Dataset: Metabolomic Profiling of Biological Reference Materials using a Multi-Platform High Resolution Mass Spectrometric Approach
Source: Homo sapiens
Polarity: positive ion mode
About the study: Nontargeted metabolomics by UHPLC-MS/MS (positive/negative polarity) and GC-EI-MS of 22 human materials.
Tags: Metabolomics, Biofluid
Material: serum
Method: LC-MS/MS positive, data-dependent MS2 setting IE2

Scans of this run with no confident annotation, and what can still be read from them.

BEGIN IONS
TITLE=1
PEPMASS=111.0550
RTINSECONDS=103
82.052 27
83.060 40 C4H7N2+
111.055 100 C5H7N2O+ (precursor)
END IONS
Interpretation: [M+H]+ of C5H6N2O, probably Imidazole-4-acetaldehyde, O=CCc1c[nH]cn1.
Ranked candidates for C5H6N2O [M+H]+: Imidazole-4-acetaldehyde, O=CCc1c[nH]cn1 0.82; something else 0.18

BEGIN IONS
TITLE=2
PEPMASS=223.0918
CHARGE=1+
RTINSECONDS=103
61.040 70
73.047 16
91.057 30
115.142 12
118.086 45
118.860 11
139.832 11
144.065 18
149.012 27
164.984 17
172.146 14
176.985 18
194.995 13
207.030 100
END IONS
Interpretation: The ion is C7H15N2O6+.

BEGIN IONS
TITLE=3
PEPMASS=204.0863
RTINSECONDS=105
60.045 14 C2H6NO+
72.963 7
84.044 39 C4H6NO+
97.028 9 C5H5O2+
126.055 100 C6H8NO2+
129.955 39
138.055 66 C7H8NO2+
144.065 28 C6H10NO3+
147.965 36
159.009 42
163.997 10
168.065 18 C8H10NO3+
186.076 28 C8H12NO4+
204.086 50 C8H14NO5+ (precursor)
END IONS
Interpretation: Likely N-acetylglucosamine, CC(=O)NC1C(O)OC(CO)C(O)C1O or a close isomer (C8H15NO6, [M+H-H2O]+). Likely class: Organooxygen compounds.
Ranked candidates for C8H15NO6 [M+H-H2O]+: N-acetylglucosamine, CC(=O)NC1C(O)OC(CO)C(O)C1O 0.22; N-Acetyl-D-Mannosamine, CC(=O)NC(C=O)C(O)C(O)C(O)CO 0.05; something else 0.73

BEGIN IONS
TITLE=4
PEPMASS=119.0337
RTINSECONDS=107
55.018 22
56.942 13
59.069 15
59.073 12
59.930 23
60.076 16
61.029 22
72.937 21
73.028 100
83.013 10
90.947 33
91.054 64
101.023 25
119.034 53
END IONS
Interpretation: Likely formula C4H6O4 ([M+H]+, ion C4H7O4+).

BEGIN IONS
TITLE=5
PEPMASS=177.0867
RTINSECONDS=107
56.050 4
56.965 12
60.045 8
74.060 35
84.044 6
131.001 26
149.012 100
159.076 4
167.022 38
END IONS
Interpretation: The ion is C6H13N2O4+. This scan alone may not settle the call. Some main peaks are unassigned, so the spectrum may be mixed.

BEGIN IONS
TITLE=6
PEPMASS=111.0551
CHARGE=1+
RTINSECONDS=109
55.054 2 C4H7+
82.052 26
83.060 41 C4H7N2+
111.055 100 C5H7N2O+ (precursor)
END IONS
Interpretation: [M+H]+ of C5H6N2O, probably Imidazole-4-acetaldehyde, O=CCc1c[nH]cn1. Likely class: Azoles.
Ranked candidates for C5H6N2O [M+H]+: Imidazole-4-acetaldehyde, O=CCc1c[nH]cn1 0.82; something else 0.18

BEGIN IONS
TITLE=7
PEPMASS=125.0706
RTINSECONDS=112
55.935 3
69.034 4 C4H5O+
69.045 21 C3H5N2+
79.018 3 C5H3O+
79.054 2
96.068 25
97.008 2
97.028 10
97.040 19 C4H5N2O+
97.076 48 C5H9N2+
125.071 100 C6H9N2O+ (precursor)
END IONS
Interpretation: Likely formula C6H8N2O ([M+H]+, ion C6H9N2O+).
Ranked candidates for C6H8N2O [M+H]+: 2-(3-methylimidazol-4-yl)acetaldehyde, Cn1cncc1CC=O 0.07; Cn1cnc(CC=O)c1 0.03; something else 0.90

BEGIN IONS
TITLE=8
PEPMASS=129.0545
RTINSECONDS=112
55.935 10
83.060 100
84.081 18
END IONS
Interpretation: Low-mass fragments fit 83.060 C4H7N2+.
